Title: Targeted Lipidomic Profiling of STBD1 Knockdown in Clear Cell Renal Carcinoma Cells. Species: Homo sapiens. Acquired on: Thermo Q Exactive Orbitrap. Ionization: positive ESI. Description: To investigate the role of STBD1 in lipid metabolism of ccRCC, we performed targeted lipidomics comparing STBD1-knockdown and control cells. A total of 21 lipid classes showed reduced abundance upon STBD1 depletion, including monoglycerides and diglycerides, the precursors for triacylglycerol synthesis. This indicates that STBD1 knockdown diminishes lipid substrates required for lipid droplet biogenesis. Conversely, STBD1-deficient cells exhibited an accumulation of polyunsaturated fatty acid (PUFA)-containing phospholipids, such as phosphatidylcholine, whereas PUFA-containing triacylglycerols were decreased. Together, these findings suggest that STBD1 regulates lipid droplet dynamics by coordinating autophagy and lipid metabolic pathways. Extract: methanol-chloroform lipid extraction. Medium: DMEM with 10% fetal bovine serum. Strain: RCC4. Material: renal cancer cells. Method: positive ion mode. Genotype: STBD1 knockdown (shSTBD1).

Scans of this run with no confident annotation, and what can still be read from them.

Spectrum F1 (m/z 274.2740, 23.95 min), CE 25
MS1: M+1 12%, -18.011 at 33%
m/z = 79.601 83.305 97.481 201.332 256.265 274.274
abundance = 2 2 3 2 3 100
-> Tentative composition C16H36NO2+. A better scan would help confirm this.

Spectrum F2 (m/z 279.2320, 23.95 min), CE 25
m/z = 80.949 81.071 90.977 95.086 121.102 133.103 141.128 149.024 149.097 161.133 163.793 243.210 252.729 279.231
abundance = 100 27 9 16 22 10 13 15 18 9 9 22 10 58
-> Low-mass fragments fit 161.133 C12H17+, 149.097 C10H13O+, 121.102 C9H13+, 95.086 C7H11+, 81.071 C6H9+. The spectrum may be mixed.

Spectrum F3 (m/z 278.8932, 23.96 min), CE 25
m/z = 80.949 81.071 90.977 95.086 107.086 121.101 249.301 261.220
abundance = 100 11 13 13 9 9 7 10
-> Reads as inorganic or metal-containing ion. A better scan would help confirm this. The spectrum may be mixed.
